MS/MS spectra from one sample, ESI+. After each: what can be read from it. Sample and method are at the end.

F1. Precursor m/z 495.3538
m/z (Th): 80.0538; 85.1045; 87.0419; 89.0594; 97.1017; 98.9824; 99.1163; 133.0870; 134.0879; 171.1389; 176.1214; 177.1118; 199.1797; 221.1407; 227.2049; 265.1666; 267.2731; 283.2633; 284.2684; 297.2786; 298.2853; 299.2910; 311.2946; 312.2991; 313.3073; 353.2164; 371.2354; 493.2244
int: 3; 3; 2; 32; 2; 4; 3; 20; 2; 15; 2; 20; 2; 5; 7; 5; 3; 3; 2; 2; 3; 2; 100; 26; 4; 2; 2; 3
annotation: -; -; -; -; -; -; -; -; -; -; -; -; -; -; -; C11H26N2O3P+; -; -; -; -; -; -; C20H39O2+; -; -; -; -; -
Best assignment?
Best ion formula, uncertain: C24H52N2O6P+. This scan alone may not settle the call. Estimated probability 0.76. Observed at 7.9 min.

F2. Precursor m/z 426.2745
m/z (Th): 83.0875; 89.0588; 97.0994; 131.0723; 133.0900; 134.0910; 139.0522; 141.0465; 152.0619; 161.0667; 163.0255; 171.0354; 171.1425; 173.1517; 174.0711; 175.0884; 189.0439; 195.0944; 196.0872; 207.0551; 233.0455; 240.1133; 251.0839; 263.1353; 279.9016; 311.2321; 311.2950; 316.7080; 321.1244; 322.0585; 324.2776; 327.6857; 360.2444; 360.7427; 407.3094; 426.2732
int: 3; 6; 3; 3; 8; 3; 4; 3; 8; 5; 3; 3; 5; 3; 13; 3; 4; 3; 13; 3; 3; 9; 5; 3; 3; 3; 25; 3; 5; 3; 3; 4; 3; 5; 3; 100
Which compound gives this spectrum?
Low-mass fragments fit 89.0588 C4H9O2+. Observed at 8.0 min.

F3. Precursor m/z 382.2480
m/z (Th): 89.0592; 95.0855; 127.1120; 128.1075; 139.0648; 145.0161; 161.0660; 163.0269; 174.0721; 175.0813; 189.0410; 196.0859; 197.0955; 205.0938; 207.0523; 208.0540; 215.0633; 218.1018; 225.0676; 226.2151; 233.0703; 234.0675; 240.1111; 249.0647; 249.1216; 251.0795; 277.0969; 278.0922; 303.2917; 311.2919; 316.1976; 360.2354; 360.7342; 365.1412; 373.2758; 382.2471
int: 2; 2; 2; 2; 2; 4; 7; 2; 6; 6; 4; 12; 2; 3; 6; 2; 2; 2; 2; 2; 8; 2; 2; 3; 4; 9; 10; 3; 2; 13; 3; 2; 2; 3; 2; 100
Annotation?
Low-mass fragments fit 128.1075 C7H14NO+, 127.1120 C8H15O+, 95.0855 C7H11+, 89.0592 C4H9O2+. Observed at 8.1 min.

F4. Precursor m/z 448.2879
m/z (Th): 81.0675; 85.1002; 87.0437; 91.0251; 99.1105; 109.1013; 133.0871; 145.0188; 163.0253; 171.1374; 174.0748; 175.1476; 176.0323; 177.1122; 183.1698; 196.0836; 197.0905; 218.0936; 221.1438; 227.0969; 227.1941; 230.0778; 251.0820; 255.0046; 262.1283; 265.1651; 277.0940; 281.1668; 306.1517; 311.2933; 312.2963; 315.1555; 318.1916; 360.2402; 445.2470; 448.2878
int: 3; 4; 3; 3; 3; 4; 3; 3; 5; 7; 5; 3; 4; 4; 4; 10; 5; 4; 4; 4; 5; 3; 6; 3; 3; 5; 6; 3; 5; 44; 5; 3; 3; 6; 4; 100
annotation: -; C6H13+; C4H7O2+; -; -; C8H13+; -; -; C8H5NO3+•; C10H19O2+; -; C13H19+; -; -; -; -; -; -; -; -; -; -; -; -; -; C15H23NO3+•; -; -; C17H24NO2S+; C20H39O2+; -; -; -; -; -; C26H42NO3S+ precursor
Best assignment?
Best ion formula, uncertain: C26H42NO3S+. This ion alone may not settle the call. Estimated probability 0.57. Observed at 8.0 min.

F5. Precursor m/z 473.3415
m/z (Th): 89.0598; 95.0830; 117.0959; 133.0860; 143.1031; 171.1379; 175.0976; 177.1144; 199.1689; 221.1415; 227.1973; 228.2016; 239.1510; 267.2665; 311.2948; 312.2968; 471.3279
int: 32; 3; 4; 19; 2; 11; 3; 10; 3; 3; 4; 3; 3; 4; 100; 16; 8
annotation: -; -; -; -; -; C10H19O2+; -; -; -; -; -; -; -; C18H35O+; C20H39O2+; -; -
Which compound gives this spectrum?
[M+Na]+ of C31H46O2; probably Phylloquinone, CC(=CCC1=C(C)C(=O)c2ccccc2C1=O)CCCC(C)CCCC(C)CCCC(C)C or a near isomer. This scan alone may not settle the call. Estimated probability 0.73. Observed at 7.9 min.
Ranked candidates for C31H46O2 [M+Na]+: Phylloquinone, CC(=CCC1=C(C)C(=O)c2ccccc2C1=O)CCCC(C)CCCC(C)CCCC(C)C 0.41; none of these 0.59

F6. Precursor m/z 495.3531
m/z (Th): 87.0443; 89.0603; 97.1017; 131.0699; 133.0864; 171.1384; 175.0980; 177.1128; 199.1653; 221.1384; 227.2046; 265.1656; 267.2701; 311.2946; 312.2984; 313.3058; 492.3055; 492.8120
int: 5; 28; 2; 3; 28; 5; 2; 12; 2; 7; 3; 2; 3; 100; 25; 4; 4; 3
annotation: C4H7O2+; -; -; -; -; C10H19O2+; -; -; -; -; -; -; -; C20H39O2+; -; -; -; -
Annotation?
Best ion formula, uncertain: C24H52N2O6P+. This scan alone may not settle the call. Estimated probability 0.72. Observed at 7.9 min.

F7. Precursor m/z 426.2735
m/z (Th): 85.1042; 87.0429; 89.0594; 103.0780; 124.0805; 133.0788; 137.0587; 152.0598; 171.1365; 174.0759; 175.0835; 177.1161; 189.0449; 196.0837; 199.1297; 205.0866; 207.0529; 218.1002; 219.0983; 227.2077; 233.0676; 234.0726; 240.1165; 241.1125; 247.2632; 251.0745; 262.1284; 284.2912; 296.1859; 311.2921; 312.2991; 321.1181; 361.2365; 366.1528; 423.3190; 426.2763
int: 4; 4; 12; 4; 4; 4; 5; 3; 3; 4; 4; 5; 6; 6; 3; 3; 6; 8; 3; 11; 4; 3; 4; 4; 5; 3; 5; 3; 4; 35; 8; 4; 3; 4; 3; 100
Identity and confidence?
Low-mass fragments fit 89.0594 C4H9O2+, 87.0429 C4H7O2+. Observed at 8.0 min.

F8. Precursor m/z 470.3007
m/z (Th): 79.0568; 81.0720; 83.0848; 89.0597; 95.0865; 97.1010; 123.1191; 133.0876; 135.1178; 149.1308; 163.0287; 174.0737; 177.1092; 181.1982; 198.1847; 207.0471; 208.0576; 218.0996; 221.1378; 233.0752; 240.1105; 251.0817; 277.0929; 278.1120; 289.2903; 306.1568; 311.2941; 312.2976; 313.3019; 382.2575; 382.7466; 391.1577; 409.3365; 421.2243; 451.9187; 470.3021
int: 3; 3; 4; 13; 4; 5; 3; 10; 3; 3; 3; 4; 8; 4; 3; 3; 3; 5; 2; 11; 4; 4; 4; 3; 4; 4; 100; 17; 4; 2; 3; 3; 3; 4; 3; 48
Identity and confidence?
Low-mass fragments fit 97.1010 C7H13+, 89.0597 C4H9O2+. Observed at 8.0 min.

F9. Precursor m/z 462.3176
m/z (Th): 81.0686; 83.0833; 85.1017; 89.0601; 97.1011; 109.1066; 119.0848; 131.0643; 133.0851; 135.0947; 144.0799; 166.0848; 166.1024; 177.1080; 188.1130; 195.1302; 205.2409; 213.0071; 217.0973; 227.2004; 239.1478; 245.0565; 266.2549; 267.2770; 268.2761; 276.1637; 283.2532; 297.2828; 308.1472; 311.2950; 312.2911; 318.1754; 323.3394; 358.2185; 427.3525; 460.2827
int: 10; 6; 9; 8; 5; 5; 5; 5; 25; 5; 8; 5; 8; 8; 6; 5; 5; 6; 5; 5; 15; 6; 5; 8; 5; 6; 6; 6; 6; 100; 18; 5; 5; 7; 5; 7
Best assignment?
Low-mass fragments fit 144.0799 C10H10N+, 119.0848 C9H11+, 89.0601 C4H9O2+, 85.1017 C6H13+. Observed at 8.0 min.

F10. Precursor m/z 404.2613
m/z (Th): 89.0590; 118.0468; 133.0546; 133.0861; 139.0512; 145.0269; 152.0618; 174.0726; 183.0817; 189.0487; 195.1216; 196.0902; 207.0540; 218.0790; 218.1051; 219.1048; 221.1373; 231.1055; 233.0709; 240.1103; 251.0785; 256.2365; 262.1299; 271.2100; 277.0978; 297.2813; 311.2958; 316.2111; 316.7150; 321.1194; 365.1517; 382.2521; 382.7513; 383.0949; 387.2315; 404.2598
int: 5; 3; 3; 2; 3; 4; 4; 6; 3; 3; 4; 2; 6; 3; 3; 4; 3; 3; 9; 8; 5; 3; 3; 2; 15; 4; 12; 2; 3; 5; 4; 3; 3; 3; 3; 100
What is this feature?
Low-mass fragments fit 89.0590 C4H9O2+. Observed at 8.0 min.

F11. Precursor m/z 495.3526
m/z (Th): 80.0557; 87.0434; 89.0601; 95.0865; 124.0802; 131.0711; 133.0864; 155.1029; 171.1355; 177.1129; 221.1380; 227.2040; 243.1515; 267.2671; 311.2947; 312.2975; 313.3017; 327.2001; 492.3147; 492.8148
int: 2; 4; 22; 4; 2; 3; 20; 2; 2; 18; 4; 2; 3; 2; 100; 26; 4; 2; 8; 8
annotation: -; -; -; -; -; -; -; -; -; -; -; -; -; -; C20H39O2+; -; -; -; -; -
Which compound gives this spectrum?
Best ion formula, uncertain: C24H52N2O6P+. This scan alone may not settle the call. Estimated probability 0.71. Observed at 7.9 min.

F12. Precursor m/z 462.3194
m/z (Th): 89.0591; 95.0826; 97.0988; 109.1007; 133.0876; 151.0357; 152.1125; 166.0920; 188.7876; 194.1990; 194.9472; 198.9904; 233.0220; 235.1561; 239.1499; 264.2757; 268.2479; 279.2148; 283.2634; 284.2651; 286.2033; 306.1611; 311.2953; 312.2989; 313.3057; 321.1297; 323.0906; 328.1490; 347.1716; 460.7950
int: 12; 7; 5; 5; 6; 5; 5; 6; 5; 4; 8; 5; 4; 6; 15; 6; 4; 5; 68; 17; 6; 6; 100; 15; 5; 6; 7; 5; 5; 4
annotation: -; -; -; C8H13+; -; -; -; -; -; -; -; -; -; -; C13H21NO3+•; -; -; C14H31O5+; C18H35O2+; -; -; -; C20H39O2+; -; -; -; -; -; -; -
Best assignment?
Best ion formula, uncertain: C27H44NO5+. This scan alone may not settle the call. Estimated probability 0.79. Observed at 8.0 min.
Ranked candidates for C27H40O5 [M+NH4]+: CC1CCC2(OC1)OC1CC3C4CCC5CC(O)CCC5(C)C4C(=O)C(=O)C3(C)C1C2C 0.10; CC1COC2(OC3CC4C5CCC6CC(O)CCC6(C)C5CC(=O)C4(C)C3C2C)C(=O)C1 0.08; Kammogenin, CC1CCC2(OC1)OC1CC3C4CC=C5CC(O)C(O)CC5(C)C4CC(=O)C3(C)C1C2C 0.07; Nummularogenin, CC1CCC2(OC1)OC1CC3C4CCC5CC(O)C(=O)CC5(C)C4CC(=O)C3(C)C1C2C 0.03; none of these 0.72

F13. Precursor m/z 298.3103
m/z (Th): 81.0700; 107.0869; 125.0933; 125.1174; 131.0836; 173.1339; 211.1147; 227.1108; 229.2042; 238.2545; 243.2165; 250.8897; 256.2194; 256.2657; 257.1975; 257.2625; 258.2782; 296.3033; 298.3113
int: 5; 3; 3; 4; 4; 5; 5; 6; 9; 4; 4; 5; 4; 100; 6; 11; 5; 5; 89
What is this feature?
Composition C19H40NO+; not identified further. This scan alone may not settle the call. Observed at 7.9 min.

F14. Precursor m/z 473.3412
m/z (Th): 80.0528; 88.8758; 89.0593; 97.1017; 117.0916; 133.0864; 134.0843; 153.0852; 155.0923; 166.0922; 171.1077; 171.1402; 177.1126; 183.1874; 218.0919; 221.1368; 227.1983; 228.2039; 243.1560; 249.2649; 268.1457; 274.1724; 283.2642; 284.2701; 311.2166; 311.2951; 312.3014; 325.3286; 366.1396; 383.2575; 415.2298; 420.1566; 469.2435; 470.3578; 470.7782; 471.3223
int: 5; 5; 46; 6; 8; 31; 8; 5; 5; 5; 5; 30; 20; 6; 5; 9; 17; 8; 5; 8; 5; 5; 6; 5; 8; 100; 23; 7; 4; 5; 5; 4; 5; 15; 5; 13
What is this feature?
Best ion formula, uncertain: C31H46NaO2+. This scan alone may not settle the call. Observed at 7.9 min.

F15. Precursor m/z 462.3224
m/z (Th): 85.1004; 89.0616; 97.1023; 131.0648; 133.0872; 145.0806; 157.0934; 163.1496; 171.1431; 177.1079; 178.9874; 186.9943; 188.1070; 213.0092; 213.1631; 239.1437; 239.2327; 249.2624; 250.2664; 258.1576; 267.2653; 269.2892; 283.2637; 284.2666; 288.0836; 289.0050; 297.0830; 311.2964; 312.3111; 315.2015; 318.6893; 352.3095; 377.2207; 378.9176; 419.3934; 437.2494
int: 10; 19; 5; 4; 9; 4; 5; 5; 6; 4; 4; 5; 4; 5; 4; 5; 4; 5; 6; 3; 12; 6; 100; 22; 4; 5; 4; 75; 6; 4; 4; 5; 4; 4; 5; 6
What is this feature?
Best ion formula, uncertain: C27H44NO5+. This scan alone may not settle the call. Observed at 8.0 min.

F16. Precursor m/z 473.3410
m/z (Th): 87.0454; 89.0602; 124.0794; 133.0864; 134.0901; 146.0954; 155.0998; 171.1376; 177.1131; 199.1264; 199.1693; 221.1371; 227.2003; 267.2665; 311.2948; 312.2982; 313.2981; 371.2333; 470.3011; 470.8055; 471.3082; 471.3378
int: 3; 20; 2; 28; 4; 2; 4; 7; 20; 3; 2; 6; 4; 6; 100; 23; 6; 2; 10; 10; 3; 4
annotation: -; -; -; -; -; -; -; C10H19O2+; -; -; -; -; C14H27O2+; C18H35O+; C20H39O2+; -; -; -; -; -; -; -
Which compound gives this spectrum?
[M+Na]+ of C31H46O2; probably Phylloquinone, CC(=CCC1=C(C)C(=O)c2ccccc2C1=O)CCCC(C)CCCC(C)CCCC(C)C or a near isomer. This scan alone may not settle the call. Estimated probability 0.74. Observed at 7.9 min.
Ranked candidates for C31H46O2 [M+Na]+: Phylloquinone, CC(=CCC1=C(C)C(=O)c2ccccc2C1=O)CCCC(C)CCCC(C)CCCC(C)C 0.41; none of these 0.59

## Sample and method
Sample origin: Homo sapiens
Instrument: maXis impact HD
Study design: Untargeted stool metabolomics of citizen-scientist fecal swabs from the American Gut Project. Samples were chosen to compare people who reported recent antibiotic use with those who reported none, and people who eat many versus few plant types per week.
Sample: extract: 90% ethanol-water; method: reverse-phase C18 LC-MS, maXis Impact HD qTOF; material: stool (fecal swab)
Study: American Gut Phase 1 - Metabolomics
